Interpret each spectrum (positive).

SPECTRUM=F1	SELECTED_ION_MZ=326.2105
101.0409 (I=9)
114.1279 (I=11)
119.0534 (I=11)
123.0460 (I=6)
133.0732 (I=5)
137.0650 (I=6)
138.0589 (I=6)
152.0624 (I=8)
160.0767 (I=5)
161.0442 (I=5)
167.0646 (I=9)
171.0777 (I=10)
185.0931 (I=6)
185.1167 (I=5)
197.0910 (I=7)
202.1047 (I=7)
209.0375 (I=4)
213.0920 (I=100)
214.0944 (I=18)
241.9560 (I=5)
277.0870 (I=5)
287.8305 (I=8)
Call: Best ion formula, uncertain: C21H28NO2+. Eluted at 230 s.
Peak assignments: 213.0920 = C14H13O2+; 160.0767 = C10H10NO+; 114.1279 = C7H16N+

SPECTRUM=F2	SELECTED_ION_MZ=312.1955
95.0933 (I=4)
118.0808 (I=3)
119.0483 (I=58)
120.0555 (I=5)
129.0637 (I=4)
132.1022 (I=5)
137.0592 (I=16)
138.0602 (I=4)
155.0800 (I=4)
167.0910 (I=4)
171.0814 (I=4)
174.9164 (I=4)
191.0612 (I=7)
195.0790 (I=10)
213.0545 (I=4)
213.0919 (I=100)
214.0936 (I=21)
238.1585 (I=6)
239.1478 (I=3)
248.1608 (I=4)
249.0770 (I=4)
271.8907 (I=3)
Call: Best ion formula, uncertain: C20H26NO2+. Eluted at 214 s.
Peak assignments: 238.1585 = C17H20N+ (C3H6O2 lost); 213.0919 = C14H13O2+ (C6H13N lost); 195.0790 = C14H11O+; 171.0814 = C12H11O+; 137.0592 = C8H9O2+; 132.1022 = C6H14NO2+; 119.0483 = C8H7O+

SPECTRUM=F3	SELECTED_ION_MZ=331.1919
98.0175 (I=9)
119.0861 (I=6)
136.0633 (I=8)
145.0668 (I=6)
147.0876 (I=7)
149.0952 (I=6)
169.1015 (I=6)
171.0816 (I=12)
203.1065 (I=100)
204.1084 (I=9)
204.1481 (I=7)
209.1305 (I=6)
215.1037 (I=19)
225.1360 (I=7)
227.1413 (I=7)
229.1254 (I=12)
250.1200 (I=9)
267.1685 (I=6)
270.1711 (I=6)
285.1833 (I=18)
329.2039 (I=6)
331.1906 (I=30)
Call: Ion C20H27O4+, likely [M+H]+ of C20H26O4; structure open. Eluted at 275 s.
Peak assignments: 331.1906 = C20H27O4+ precursor; 285.1833 = C19H25O2+ (CH2O2 lost); 227.1413 = C16H19O+; 209.1305 = C16H17+; 203.1065 = C13H15O2+; 169.1015 = C13H13+; 149.0952 = C10H13O+; 119.0861 = C9H11+

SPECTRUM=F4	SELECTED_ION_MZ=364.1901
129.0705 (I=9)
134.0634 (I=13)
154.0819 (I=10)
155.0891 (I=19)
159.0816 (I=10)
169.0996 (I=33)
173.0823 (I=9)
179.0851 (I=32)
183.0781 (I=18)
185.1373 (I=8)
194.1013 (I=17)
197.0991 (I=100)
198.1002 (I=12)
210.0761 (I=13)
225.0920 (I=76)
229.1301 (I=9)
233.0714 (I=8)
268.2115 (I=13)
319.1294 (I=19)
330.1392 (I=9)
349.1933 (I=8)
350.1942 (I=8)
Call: Best ion formula, uncertain: C23H26NO3+. Much of the strong signal is not assigned to this ion. Eluted at 216 s.

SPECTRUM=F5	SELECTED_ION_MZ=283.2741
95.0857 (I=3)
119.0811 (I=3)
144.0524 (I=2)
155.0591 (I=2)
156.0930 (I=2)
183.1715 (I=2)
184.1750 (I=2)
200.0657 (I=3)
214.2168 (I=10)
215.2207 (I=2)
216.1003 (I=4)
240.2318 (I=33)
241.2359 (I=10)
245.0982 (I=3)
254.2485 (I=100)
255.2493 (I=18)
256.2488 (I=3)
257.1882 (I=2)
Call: Ion C17H35N2O+, likely [M+H]+ of C17H34N2O; structure open. This scan alone may not settle the call. Eluted at 304 s.
Peak assignments: 254.2485 = C16H32NO+ (CH3N lost); 240.2318 = C15H30NO+ (C2H5N lost); 214.2168 = C13H28NO+ (C4H7N lost)
Structure candidates for C17H34N2O [M+H]+, most likely first: 1-(1,4-diazepan-1-yl)dodecan-1-one, CCCCCCCCCCCC(=O)N1CCCNCC1 18%; N-methyl-N-pyrrolidin-3-yldodecanamide, CCCCCCCCCCCC(=O)N(C)C1CCNC1 4%; something else 78%

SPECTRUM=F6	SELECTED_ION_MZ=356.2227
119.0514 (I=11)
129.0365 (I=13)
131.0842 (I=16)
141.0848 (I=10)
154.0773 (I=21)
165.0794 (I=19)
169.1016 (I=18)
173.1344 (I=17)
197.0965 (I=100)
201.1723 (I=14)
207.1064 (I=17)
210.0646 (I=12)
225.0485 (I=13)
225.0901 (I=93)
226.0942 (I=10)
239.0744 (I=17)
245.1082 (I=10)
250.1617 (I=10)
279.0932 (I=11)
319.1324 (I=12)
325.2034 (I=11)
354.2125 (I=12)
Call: Best ion formula, uncertain: C22H30NO3+. Eluted at 238 s.
Peak assignments: 225.0901 = C15H13O2+; 197.0965 = C14H13O+; 169.1016 = C13H13+; 131.0842 = C10H11+

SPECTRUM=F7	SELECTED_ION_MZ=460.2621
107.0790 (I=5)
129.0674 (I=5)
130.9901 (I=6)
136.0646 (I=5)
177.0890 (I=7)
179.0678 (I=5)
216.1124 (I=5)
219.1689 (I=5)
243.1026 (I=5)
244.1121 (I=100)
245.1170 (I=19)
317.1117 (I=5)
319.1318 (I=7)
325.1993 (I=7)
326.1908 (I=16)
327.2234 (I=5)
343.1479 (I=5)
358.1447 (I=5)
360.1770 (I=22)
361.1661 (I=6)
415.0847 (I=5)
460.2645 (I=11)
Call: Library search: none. Formula candidates: C25H38N3O3S+ 0.12. Eluted at 306 s.

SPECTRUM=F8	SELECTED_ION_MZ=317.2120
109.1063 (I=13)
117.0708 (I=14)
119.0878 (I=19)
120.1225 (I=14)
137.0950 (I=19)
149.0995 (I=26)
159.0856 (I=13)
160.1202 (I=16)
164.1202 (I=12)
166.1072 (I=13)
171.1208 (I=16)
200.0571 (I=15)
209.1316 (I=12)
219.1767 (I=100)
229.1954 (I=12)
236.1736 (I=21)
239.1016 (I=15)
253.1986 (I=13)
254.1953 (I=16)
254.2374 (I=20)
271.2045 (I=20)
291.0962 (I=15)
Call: The ion is C20H29O3+. This scan alone may not settle the call. Much of the strong signal is not assigned to this ion. Eluted at 315 s.

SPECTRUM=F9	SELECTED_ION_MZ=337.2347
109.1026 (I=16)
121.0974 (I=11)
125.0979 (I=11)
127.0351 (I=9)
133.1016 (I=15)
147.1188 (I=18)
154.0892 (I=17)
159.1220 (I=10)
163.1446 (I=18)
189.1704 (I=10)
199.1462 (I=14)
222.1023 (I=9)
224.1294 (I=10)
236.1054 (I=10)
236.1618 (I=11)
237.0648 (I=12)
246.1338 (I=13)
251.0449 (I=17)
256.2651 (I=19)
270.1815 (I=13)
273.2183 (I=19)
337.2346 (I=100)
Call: Best ion formula, uncertain: C20H33O4+. This scan alone may not settle the call. Much of the strong signal is not assigned to this ion. Eluted at 324 s.

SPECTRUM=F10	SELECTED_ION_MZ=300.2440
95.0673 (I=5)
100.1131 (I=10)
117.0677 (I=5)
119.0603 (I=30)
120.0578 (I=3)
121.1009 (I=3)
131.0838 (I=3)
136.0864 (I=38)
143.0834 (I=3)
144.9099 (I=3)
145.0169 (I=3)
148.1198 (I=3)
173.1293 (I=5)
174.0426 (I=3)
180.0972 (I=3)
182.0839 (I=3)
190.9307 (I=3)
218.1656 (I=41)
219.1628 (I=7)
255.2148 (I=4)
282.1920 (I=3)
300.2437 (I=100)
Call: Tentatively 1,2-dicyclohexyl-3-phenylguanidine, c1ccc(NC(=NC2CCCCC2)NC2CCCCC2)cc1 (C19H29N3, [M+H]+). Eluted at 295 s.
Peak assignments: 300.2437 = C19H30N3+ precursor; 218.1656 = C13H20N3+ (C6H10 lost); 136.0864 = C7H10N3+; 131.0838 = C10H11+; 121.1009 = C9H13+; 119.0603 = C7H7N2+; 100.1131 = C6H14N+
Structure candidates for C19H29N3 [M+H]+, most likely first: 1,2-dicyclohexyl-3-phenylguanidine, c1ccc(NC(=NC2CCCCC2)NC2CCCCC2)cc1 69%; something else 31%

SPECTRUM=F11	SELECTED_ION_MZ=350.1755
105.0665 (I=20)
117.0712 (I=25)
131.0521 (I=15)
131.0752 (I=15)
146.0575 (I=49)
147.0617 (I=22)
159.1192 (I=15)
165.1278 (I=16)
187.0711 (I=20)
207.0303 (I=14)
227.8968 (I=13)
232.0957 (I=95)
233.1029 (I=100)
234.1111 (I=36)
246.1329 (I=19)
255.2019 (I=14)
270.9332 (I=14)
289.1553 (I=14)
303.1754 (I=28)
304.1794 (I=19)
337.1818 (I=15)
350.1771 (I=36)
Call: Best ion formula, uncertain: C22H24NO3+. Much of the strong signal is not assigned to this ion. Eluted at 311 s.

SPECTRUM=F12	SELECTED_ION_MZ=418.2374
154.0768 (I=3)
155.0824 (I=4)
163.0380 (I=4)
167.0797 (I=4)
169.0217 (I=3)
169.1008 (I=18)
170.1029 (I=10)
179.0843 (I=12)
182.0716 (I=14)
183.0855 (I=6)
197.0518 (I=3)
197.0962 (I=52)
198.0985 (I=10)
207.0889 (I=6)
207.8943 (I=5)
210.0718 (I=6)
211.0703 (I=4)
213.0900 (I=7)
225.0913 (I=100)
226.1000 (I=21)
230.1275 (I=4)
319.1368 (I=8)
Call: Best ion formula, uncertain: C27H32NO3+. Eluted at 247 s.
Peak assignments: 225.0913 = C15H13O2+; 213.0900 = C14H13O2+; 197.0962 = C14H13O+; 179.0843 = C14H11+; 169.1008 = C13H13+

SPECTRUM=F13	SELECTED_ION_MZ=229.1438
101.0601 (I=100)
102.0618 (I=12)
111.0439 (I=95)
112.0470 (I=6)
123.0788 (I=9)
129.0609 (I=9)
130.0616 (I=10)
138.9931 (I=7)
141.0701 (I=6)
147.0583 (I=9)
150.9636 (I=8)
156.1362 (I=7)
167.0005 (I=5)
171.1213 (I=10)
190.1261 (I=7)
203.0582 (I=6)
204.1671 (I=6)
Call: The ion is C12H21O4+. This scan alone may not settle the call. Eluted at 277 s.
Peak assignments: 141.0701 = C11H9+ (CH12O4 lost); 111.0439 = C6H7O2+; 101.0601 = C5H9O2+
Structure candidates for C12H20O4 [M+H]+, most likely first: 1,8-dioxacyclotetradecane-2,7-dione, O=C1CCCCC(=O)OCCCCCCO1 32%; C=CCCCCOC(=O)CCCCC(=O)O (in silico) 5%; 6-cyclohexyloxy-6-oxohexanoic acid, O=C(O)CCCCC(=O)OC1CCCCC1 3%; something else 60%

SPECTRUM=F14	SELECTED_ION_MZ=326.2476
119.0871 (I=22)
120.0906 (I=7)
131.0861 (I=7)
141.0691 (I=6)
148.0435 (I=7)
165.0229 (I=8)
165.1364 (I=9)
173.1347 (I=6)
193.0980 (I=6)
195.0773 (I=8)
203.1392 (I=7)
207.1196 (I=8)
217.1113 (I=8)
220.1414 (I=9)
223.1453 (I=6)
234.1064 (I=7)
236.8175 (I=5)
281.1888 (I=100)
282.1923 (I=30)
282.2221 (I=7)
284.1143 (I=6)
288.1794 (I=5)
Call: Best ion formula, uncertain: C22H32NO+. Eluted at 302 s.
Peak assignments: 282.2221 = C20H28N+ (C2H4O lost); 281.1888 = C20H25O+ (C2H7N lost); 141.0691 = C11H9+; 131.0861 = C10H11+

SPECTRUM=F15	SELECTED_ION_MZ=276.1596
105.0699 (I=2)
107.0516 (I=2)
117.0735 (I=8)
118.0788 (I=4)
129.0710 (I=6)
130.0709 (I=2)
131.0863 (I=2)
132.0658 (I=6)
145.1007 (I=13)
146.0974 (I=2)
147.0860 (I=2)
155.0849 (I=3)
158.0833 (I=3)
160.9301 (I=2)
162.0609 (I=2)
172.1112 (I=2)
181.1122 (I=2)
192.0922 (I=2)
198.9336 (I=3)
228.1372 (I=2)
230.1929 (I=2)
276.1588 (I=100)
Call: Ion C16H22NO3+, likely [M+H]+ of C16H21NO3; structure open. Eluted at 230 s.

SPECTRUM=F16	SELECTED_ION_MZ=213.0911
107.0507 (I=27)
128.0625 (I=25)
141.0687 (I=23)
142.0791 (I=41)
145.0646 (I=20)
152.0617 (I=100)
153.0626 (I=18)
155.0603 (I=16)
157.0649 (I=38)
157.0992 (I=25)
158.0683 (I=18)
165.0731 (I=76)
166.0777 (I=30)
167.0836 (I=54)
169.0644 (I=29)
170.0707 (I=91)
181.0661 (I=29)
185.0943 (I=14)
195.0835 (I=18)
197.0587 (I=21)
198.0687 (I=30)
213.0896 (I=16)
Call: Best ion formula, uncertain: C14H13O2+. The call may need more than this one scan. Eluted at 214 s.

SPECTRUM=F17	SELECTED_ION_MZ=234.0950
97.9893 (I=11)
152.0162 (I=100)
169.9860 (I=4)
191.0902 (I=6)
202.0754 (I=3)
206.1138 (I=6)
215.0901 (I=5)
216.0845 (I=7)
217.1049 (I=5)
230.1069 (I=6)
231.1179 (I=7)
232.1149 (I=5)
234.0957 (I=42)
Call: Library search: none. Formula candidates: C13H16NOS+ 0.19. Eluted at 315 s.

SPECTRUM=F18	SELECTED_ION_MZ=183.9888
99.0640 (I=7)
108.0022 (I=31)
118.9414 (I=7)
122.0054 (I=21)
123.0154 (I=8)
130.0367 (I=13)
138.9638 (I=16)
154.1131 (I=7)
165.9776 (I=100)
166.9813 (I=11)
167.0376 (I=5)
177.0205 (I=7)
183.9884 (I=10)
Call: Best ion formula, uncertain: C7H6NOS2+. The call may need more than this one scan. Eluted at 234 s.
Peak assignments: 183.9884 = C7H6NOS2+ precursor; 165.9776 = C7H4NS2+ (H2O lost); 122.0054 = C6H4NS+ (CH2OS lost)
Structure candidates for C7H5NOS2 [M+H]+, most likely first: 2-hydroxysulfanyl-1,3-benzothiazole, OSc1nc2ccccc2s1 37%; something else 63%

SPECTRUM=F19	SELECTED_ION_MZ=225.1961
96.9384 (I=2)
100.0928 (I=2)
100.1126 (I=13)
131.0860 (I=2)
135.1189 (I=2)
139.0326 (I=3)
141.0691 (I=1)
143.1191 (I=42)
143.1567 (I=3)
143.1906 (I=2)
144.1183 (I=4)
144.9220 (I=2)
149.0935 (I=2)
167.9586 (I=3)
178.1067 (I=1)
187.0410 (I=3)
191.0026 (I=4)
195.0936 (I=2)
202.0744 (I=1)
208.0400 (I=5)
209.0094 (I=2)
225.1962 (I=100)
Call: The ion is C13H25N2O+. This scan alone may not settle the call. Eluted at 285 s.

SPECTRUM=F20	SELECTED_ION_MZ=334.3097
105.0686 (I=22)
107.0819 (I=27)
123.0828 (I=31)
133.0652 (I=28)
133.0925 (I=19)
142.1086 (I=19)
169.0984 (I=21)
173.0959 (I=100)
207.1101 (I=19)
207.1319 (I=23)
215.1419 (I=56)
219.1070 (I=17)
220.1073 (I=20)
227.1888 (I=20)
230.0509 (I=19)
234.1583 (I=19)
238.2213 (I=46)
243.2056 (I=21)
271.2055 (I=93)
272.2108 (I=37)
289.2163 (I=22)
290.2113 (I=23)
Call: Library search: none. No formula scored well. Eluted at 294 s.

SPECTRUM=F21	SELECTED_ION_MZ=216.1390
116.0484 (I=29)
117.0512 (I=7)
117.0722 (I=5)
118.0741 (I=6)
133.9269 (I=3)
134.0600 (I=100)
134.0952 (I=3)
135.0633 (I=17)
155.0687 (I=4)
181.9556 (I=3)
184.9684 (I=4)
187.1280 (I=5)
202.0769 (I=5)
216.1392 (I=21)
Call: Ion C14H18NO+, likely [M+H]+ of C14H17NO; structure open. This scan alone may not settle the call. Eluted at 287 s.
Peak assignments: 216.1392 = C14H18NO+ precursor; 134.0600 = C8H8NO+ (C6H10 lost); 116.0484 = C8H6N+

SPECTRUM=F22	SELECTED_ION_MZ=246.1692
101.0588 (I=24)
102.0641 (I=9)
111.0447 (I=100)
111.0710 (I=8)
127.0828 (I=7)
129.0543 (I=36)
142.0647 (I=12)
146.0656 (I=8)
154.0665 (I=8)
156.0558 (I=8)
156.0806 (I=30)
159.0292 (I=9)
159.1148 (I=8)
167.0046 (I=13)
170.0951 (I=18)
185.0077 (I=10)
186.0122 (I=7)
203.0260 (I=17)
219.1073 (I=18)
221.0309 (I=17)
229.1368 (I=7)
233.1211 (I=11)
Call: Best ion formula, uncertain: C12H24NO4+. Eluted at 276 s.
Peak assignments: 129.0543 = C6H9O3+; 111.0447 = C6H7O2+; 101.0588 = C5H9O2+

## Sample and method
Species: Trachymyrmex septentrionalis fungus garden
Mass spectrometer: maXis
Preparation in this study: Fungus garden extracted with DCM:MeOH 2:1; UPLC on Kinetex 1.7 um C18 column (50x2.1 mm) with maXis Q-TOF (Bruker) ESI MS/MS.
Sample: method: C18 UHPLC, maXis Q-TOF ESI; material: fungus garden; extract: DCM:MeOH 2:1
Project: 20180213 NSF FGA metadata MassIVE
Accession: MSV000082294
